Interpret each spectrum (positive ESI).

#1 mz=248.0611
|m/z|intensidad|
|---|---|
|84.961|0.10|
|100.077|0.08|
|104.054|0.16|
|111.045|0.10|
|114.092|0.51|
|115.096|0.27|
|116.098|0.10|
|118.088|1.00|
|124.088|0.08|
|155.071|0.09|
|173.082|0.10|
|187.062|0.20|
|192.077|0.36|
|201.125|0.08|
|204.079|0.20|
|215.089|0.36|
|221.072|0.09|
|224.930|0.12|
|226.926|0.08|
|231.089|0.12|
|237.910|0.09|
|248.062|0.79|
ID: By mass alone: 118.088 C5H12NO2+. It comes off at 0.7 min.

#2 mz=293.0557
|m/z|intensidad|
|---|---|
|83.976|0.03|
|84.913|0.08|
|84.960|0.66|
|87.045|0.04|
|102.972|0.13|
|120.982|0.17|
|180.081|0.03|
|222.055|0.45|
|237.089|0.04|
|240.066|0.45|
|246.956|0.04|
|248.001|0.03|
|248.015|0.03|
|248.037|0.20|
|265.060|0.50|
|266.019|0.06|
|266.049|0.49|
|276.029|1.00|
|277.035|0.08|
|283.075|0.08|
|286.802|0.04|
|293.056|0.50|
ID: Likely iron adduct ion: FeC10H18N2O3Na+. It comes off at 0.7 min.

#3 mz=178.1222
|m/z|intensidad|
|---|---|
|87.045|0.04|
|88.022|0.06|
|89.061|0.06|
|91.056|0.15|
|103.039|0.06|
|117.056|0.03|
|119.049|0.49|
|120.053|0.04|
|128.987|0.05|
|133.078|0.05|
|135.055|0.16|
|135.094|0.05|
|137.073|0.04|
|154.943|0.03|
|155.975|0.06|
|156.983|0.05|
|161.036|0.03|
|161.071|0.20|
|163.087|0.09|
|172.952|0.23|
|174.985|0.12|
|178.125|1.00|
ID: Tentative composition C11H16NO+. This scan alone may not settle the call. It comes off at 0.7 min.

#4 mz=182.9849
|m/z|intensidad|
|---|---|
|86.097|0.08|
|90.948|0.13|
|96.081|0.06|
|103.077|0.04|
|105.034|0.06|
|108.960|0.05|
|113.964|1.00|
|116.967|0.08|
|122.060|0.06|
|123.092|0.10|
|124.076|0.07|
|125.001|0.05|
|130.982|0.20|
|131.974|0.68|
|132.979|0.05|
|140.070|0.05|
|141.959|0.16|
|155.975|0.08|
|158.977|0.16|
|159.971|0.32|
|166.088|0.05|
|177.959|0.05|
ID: Likely inorganic or metal-containing ion. It comes off at 0.7 min.

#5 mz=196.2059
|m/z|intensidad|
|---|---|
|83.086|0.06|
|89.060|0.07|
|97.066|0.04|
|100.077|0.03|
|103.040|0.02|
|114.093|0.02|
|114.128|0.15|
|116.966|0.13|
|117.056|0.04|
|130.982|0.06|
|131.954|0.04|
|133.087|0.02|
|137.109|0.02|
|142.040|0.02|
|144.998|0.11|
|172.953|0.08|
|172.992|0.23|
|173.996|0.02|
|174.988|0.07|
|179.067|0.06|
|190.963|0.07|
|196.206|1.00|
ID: Tentative composition C13H26N+. This scan alone may not settle the call. It comes off at 0.7 min.

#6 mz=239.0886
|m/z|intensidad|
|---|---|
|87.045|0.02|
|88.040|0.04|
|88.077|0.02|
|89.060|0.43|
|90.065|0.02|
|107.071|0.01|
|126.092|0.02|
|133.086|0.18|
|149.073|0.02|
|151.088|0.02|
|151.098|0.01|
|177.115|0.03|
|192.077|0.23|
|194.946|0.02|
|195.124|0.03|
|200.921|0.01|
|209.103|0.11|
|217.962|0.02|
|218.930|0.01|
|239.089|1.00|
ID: Tentatively Lactone G (AA-DEG), O=C1CCCCC(=O)OCCOCCO1 (C10H16O5, [M+Na]+). This ion alone may not settle the call. It comes off at 0.7 min.
Fragment ions: 239.089 = C10H16NaO5+ (precursor); 89.060 = C4H9O2+; 87.045 = C4H7O2+

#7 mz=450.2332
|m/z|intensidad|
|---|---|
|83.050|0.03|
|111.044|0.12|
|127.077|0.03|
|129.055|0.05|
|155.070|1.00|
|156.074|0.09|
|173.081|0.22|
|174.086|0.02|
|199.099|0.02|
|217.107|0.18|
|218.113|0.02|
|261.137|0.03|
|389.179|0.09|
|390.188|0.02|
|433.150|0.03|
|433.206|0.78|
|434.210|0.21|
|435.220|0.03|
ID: Likely 1,4,7,14,17,20-hexaoxacyclohexacosane-8,13,21,26-tetrone, O=C1CCCCC(=O)OCCOCCOC(=O)CCCCC(=O)OCCOCCO1 (C20H32O10, [M+NH4]+). Likely class: Carboxylic acids and derivatives. It comes off at 0.7 min.
Fragment ions: 433.206 = C20H33O10+ (NH3 lost); 389.179 = C18H29O9+ (C2H7NO lost); 217.107 = C10H17O5+; 173.081 = C8H13O4+; 129.055 = C6H9O3+; 111.044 = C6H7O2+
Candidates for C20H32O10 [M+NH4]+, with the chance of each: 1,4,7,14,17,20-hexaoxacyclohexacosane-8,13,21,26-tetrone, O=C1CCCCC(=O)OCCOCCOC(=O)CCCCC(=O)OCCOCCO1, p=0.74; none of these, p=0.26

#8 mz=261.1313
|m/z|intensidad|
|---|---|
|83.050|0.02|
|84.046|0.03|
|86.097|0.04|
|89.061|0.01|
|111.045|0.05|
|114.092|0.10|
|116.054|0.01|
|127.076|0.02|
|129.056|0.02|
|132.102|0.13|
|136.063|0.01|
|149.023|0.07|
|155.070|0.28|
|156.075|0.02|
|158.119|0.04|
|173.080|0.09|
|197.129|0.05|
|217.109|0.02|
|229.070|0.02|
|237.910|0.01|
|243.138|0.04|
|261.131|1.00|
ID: By mass alone: 86.097 C5H12N+, 84.046 C4H6NO+. It comes off at 0.7 min.

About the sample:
Source: Homo sapiens
Instrument: Q Exactive
Preparation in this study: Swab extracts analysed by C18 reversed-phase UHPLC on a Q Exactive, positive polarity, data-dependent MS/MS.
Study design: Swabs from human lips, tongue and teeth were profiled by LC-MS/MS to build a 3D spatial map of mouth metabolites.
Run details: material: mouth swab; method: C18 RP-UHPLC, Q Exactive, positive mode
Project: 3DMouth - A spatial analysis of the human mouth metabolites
